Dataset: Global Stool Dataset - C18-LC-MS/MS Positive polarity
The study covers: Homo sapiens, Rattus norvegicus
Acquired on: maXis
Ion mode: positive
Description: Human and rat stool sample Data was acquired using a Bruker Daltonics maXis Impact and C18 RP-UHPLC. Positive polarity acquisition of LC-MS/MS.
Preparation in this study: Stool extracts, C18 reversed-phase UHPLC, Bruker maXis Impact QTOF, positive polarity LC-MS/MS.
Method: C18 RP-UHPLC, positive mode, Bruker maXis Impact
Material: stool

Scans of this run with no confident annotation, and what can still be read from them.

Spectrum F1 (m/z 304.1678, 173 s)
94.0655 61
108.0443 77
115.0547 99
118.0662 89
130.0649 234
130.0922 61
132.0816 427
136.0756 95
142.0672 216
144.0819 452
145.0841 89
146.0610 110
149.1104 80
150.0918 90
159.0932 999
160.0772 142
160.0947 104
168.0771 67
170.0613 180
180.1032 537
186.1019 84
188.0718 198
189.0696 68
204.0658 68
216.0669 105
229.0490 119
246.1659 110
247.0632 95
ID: Best ion formula, uncertain: C16H22N3O3+. A better scan would help confirm this.

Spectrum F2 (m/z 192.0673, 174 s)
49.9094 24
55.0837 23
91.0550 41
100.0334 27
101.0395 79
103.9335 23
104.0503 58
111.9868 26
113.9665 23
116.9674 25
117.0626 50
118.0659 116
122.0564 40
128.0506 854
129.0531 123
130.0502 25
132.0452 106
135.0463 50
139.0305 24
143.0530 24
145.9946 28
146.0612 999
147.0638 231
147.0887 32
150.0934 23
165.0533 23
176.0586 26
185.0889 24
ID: Neutral losses: CH2O2 to 146.0612, C2H4O2 to 132.0452, CH2O2 + H2O to 128.0506, C2H2O3 to 118.0659. By mass alone: 118.0659 C8H8N+, 104.0503 C7H6N+, 101.0395 C8H5+.

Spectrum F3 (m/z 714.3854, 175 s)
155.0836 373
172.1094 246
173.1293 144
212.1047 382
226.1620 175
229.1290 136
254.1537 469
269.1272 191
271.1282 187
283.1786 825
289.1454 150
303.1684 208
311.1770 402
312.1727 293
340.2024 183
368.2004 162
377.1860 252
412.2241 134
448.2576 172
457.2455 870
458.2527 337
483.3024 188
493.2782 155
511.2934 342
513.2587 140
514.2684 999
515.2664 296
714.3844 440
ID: C30H52N9O11+; most likely C30H51N9O11 as [M+H]+. No structure assigned. Likely class: Polypeptides.
Peak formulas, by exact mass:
714.3844 precursor
283.1786 C18H23N2O+
254.1537 C17H20NO+
229.1290 C9H17N4O3+
173.1293 C8H17N2O2+

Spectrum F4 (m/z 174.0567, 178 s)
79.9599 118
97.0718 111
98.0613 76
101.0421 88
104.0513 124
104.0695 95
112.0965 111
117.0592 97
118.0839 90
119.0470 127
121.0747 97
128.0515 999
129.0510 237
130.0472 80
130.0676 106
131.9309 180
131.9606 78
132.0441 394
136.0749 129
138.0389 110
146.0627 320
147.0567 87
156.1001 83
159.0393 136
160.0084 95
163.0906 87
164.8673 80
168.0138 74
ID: Neutral losses: CO to 146.0627, CO2 to 130.0676, CH2O2 to 128.0515.

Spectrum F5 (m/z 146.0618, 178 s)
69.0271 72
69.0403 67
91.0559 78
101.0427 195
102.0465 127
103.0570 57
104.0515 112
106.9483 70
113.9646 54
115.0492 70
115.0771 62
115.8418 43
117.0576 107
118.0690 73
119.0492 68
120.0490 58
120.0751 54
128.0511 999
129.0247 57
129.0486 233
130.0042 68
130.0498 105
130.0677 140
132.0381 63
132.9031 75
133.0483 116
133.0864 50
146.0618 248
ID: Neutral losses: H2O to 128.0511, C2H2O to 104.0515.

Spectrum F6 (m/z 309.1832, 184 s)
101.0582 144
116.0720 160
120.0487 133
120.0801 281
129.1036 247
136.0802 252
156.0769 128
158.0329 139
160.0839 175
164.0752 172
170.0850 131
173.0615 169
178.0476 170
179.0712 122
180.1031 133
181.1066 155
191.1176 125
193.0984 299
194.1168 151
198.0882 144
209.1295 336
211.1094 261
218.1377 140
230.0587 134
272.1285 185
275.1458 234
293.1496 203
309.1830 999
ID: Best ion formula, uncertain: C16H25N2O4+. A better scan would help confirm this.

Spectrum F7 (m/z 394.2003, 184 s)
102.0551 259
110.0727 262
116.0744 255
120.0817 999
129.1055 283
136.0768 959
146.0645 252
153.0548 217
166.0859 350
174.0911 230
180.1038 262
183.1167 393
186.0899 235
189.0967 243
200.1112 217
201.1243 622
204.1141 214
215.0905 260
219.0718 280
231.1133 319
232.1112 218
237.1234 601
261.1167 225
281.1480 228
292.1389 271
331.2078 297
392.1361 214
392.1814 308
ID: By mass alone: 120.0817 C8H10N+, 102.0551 C4H8NO2+. Commonly read as 120.0817 (phenylalanine immonium), though other structures fit.

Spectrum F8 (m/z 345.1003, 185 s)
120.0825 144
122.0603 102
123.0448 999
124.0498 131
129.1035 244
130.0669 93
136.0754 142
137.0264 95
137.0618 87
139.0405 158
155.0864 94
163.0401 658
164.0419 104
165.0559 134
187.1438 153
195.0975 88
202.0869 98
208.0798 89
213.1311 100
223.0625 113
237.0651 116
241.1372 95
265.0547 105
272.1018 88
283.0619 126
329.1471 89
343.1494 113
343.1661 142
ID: By mass alone: 155.0864 C12H11+, 123.0448 C7H7O2+.

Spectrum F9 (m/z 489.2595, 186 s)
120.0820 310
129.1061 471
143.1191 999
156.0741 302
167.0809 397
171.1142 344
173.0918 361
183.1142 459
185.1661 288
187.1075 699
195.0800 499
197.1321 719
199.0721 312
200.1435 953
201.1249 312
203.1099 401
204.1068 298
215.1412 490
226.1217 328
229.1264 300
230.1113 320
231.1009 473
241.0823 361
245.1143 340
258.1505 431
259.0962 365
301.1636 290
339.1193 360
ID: No annotation.

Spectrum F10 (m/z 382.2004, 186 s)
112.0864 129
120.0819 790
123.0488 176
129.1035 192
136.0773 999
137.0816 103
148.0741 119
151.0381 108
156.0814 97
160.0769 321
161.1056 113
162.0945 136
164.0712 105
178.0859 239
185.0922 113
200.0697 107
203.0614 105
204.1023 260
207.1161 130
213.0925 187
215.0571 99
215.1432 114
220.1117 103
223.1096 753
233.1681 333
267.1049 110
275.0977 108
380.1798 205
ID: Best ion formula, uncertain: C18H28N3O6+. A better scan would help confirm this.

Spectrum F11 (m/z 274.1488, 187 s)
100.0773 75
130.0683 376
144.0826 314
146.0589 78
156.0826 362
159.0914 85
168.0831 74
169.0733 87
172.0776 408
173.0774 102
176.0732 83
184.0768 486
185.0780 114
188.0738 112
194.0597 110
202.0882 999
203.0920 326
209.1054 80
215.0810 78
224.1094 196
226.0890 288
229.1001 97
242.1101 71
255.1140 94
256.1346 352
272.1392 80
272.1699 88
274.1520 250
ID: Reads as calcium adduct ion (CaC15H24NO+).

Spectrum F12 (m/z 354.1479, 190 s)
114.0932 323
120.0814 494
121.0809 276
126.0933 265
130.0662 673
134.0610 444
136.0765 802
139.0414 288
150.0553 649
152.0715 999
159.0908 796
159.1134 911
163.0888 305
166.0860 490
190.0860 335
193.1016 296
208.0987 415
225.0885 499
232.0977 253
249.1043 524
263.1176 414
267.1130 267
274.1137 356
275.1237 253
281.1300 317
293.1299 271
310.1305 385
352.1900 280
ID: By mass alone: 152.0715 C8H10NO2+, 136.0765 C8H10NO+, 120.0814 C8H10N+. Commonly read as 136.0765 (tyrosine immonium), 120.0814 (phenylalanine immonium), though other structures fit. Tentative formulas, best first: C16H24N3O4S+ (92% of fragment height).

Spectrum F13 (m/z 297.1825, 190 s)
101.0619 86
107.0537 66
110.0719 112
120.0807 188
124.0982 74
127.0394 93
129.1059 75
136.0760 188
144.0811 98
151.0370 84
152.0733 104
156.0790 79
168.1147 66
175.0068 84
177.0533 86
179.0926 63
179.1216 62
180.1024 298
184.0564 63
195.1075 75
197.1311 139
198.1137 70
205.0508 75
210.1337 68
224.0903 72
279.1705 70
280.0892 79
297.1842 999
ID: Neutral losses: H2O to 279.1705. By mass alone: 120.0807 C8H10N+. Commonly read as 120.0807 (phenylalanine immonium), though other structures fit. Tentative formulas, best first: C15H25N2O4+ (54% of fragment height).

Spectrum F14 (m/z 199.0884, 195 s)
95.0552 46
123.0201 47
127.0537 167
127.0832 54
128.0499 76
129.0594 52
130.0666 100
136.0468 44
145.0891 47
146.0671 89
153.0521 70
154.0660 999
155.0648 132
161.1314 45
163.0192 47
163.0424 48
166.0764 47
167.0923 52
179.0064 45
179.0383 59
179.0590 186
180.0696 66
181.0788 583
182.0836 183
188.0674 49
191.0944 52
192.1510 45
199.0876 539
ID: Neutral losses: H2O to 181.0788, CH3NO to 154.0660. By mass alone: 128.0499 C9H6N+.

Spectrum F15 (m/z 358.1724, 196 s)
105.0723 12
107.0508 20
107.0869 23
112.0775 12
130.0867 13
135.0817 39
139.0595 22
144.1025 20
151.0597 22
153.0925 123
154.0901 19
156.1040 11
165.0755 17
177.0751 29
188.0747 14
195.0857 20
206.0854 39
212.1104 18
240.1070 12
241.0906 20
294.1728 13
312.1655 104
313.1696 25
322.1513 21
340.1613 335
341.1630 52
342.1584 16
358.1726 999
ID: Neutral losses: H2O to 340.1613, CH2O2 to 312.1655. By mass alone: 144.1025 C7H14NO2+.

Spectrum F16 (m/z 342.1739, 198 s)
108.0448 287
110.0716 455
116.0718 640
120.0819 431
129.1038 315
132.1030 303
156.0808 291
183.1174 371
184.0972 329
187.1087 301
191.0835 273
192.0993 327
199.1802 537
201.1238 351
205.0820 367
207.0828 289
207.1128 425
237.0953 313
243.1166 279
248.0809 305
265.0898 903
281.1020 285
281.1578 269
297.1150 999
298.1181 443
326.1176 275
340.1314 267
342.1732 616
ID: Neutral losses: C2H7N to 297.1150. By mass alone: 156.0808 C11H10N+.

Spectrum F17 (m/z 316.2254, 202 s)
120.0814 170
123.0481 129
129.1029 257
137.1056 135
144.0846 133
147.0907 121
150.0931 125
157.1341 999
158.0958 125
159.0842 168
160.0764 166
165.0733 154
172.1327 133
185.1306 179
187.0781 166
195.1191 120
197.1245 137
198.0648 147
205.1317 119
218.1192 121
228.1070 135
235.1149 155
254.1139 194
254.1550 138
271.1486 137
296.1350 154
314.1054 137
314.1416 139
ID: Best ion formula, uncertain: C15H30N3O4+. A better scan would help confirm this. Some main peaks are unassigned, so the spectrum may be mixed.

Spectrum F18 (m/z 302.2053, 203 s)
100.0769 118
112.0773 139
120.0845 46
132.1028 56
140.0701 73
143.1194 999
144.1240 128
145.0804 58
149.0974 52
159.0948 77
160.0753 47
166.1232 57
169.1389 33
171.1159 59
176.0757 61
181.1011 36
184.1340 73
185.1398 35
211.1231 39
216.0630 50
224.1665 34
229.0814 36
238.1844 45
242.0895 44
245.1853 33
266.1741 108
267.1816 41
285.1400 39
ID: By mass alone: 132.1028 C6H14NO2+.

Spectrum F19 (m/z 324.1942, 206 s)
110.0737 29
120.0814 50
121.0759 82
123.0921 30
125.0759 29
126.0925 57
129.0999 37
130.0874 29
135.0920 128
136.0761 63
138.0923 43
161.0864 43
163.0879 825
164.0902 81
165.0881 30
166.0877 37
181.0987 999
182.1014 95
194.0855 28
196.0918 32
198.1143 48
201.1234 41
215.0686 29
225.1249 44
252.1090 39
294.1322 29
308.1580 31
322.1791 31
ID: Best ion formula, uncertain: C21H26NO2+. A better scan would help confirm this. Some main peaks are unassigned, so the spectrum may be mixed.
